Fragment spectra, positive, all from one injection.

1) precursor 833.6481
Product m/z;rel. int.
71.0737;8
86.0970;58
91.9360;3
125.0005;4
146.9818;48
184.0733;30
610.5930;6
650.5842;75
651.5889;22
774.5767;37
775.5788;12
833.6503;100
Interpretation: Composition C47H91N2NaO6P+; not identified further. Likely class: Sphingolipids. Estimated probability 0.99. RT 621 s.
Annotated peaks: m/z 833.6503 C47H91N2NaO6P+ (precursor); m/z 774.5767 C44H82NNaO6P+ (loss of C3H9N); m/z 146.9818 C2H5NaO4P+; m/z 86.0970 C5H12N+

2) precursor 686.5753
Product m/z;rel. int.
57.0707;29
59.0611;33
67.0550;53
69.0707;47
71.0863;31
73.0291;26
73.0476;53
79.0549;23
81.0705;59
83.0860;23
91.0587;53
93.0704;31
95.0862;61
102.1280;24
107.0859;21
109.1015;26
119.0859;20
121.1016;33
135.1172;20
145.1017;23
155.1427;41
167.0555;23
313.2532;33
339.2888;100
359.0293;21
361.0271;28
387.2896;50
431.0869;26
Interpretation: Composition C43H76NO5+; not identified further. Likely class: Glycerolipids. Estimated probability 0.98. RT 628 s.
Annotated peaks: m/z 387.2896 C25H39O3+; m/z 313.2532 C22H33O+; m/z 155.1427 C10H19O+; m/z 145.1017 C11H13+; m/z 135.1172 C10H15+; m/z 121.1016 C9H13+; m/z 119.0859 C9H11+; m/z 109.1015 C8H13+; m/z 107.0859 C8H11+; m/z 95.0862 C7H11+; m/z 93.0704 C7H9+; m/z 83.0860 C6H11+; m/z 81.0705 C6H9+; m/z 79.0549 C6H7+; m/z 73.0291 C3H5O2+; m/z 71.0863 C5H11+; m/z 69.0707 C5H9+; m/z 67.0550 C5H7+; m/z 57.0707 C4H9+

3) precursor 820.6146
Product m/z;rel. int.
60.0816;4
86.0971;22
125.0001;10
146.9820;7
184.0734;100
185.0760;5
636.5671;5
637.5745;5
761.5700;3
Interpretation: Tentatively the lipid PC O-40:7 (C48H84NO7P, [M+H]+). The selected precursor is its M+2 isotope peak. Estimated probability 0.68. RT 576 s.

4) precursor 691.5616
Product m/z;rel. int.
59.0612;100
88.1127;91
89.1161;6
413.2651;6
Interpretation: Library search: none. Candidate ion formulas, none certain: C41H75N2O6+, score 0.22. Low-mass fragments fit 88.1127 C5H14N+, 59.0612 C2H7N2+. RT 594 s.

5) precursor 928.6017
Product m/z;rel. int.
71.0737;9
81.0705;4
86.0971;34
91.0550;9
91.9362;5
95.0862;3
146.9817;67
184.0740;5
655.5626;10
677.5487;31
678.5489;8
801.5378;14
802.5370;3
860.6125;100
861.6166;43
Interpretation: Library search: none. No formula scored well. Low-mass fragments fit 91.0550 C7H7+, 86.0971 C5H12N+. RT 601 s.

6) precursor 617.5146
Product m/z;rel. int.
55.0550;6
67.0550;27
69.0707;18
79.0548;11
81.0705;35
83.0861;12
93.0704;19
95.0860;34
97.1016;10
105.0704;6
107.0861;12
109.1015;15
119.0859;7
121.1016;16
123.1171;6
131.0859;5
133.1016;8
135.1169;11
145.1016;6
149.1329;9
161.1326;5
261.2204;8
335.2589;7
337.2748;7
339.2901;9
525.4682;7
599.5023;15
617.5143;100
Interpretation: Tentative composition C39H69O5+. RT 565 s.
Annotated peaks: m/z 617.5143 C39H69O5+ (precursor); m/z 525.4682 C36H61O2+ (loss of C3H8O3); m/z 339.2901 C21H39O3+; m/z 337.2748 C21H37O3+; m/z 335.2589 C21H35O3+; m/z 161.1326 C12H17+; m/z 149.1329 C11H17+; m/z 145.1016 C11H13+; m/z 135.1169 C10H15+; m/z 133.1016 C10H13+; m/z 131.0859 C10H11+; m/z 123.1171 C9H15+; m/z 121.1016 C9H13+; m/z 119.0859 C9H11+; m/z 109.1015 C8H13+; m/z 107.0861 C8H11+; m/z 105.0704 C8H9+; m/z 97.1016 C7H13+; m/z 95.0860 C7H11+; m/z 93.0704 C7H9+; m/z 83.0861 C6H11+; m/z 81.0705 C6H9+; m/z 79.0548 C6H7+; m/z 69.0707 C5H9+; m/z 67.0550 C5H7+; m/z 55.0550 C4H7+

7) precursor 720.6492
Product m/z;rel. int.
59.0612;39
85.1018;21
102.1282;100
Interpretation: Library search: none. No formula scored well. Low-mass fragments fit 102.1282 C6H16N+, 85.1018 C6H13+, 59.0612 C2H7N2+. RT 634 s.

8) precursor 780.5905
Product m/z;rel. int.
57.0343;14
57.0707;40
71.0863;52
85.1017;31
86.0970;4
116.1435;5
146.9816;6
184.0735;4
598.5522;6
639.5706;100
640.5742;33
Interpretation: Tentative composition C45H83NO7P+. Likely class: Glycerophospholipids. Estimated probability 0.84. RT 623 s.
Annotated peaks: m/z 639.5706 C43H75O3+ (loss of C2H8NO4P); m/z 116.1435 C7H18N+; m/z 85.1017 C6H13+; m/z 71.0863 C5H11+; m/z 57.0707 C4H9+; m/z 57.0343 C3H5O+

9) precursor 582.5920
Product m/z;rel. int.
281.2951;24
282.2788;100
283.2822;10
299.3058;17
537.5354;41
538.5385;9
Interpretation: [M+NH4]+ of C36H72N2O2; probably N-[2-(hexadecanoylamino)ethyl]octadecanamide, CCCCCCCCCCCCCCCCCC(=O)NCCNC(=O)CCCCCCCCCCCCCCC or a near isomer. Estimated probability 0.71. RT 564 s.
Structure candidates for C36H72N2O2 [M+NH4]+, most likely first: N-[2-(hexadecanoylamino)ethyl]octadecanamide, CCCCCCCCCCCCCCCCCC(=O)NCCNC(=O)CCCCCCCCCCCCCCC 71%; something else 29%
Annotated peaks: m/z 537.5354 C34H69N2O2+ (loss of C2H7N); m/z 299.3058 C18H39N2O+; m/z 282.2788 C18H36NO+; m/z 281.2951 C18H37N2+

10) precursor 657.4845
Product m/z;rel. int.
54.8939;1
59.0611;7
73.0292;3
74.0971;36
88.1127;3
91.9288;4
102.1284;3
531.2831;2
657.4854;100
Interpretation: Tentative composition C39H70KO5+. This ion alone may not settle the call. RT 634 s.

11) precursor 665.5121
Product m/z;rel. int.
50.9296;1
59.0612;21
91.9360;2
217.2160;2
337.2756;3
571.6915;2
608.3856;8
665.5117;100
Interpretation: Composition C41H70NaO5+; not identified further. This ion alone may not settle the call. RT 591 s.

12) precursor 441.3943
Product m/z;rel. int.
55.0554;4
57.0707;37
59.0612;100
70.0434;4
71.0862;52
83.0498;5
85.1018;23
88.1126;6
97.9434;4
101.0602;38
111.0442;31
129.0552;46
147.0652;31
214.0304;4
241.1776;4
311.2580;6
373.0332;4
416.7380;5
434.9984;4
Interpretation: C27H53O4+; most likely C27H52O4 as [M+H]+. No structure assigned. Likely class: Fatty Acyls. Estimated probability 0.90. RT 611 s.
Structure candidates for C27H52O4 [M+H]+, most likely first: CCCCCCCCCCCCCOC(=O)CCCCC(=O)OCCCCCCCC (in silico) 14%; something else 86%
Annotated peaks: m/z 311.2580 C19H35O3+ (loss of C8H18O); m/z 147.0652 C6H11O4+; m/z 129.0552 C6H9O3+; m/z 111.0442 C6H7O2+; m/z 101.0602 C5H9O2+; m/z 85.1018 C6H13+; m/z 83.0498 C5H7O+; m/z 71.0862 C5H11+; m/z 57.0707 C4H9+

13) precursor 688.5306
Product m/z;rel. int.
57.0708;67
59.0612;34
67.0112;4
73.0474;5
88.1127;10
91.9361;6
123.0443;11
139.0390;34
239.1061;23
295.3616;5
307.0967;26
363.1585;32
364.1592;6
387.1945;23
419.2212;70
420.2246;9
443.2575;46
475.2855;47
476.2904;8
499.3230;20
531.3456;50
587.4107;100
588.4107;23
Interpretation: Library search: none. No formula scored well. Low-mass fragments fit 88.1127 C5H14N+, 59.0612 C2H7N2+, 57.0708 C4H9+. RT 588 s.

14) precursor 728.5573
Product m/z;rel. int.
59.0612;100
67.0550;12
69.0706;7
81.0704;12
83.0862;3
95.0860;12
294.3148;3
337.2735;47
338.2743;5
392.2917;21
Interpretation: Composition C41H79NO7P+; not identified further. Likely class: Glycerophospholipids. Estimated probability 0.95. RT 626 s.
Annotated peaks: m/z 392.2917 C24H40O4+•; m/z 337.2735 C21H37O3+; m/z 95.0860 C7H11+; m/z 81.0704 C6H9+; m/z 69.0706 C5H9+; m/z 67.0550 C5H7+

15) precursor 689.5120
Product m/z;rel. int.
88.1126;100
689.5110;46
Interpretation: Tentative composition C43H70NaO5+. This ion alone may not settle the call. Much of the strong signal is not assigned to this ion. RT 596 s.

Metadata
Sample origin: Homo sapiens
Extract: chloroform/methanol (2:1)
Material: plasma
Study: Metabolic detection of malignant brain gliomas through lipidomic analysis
Tags: Malignant brain gliomas, Lipidomics
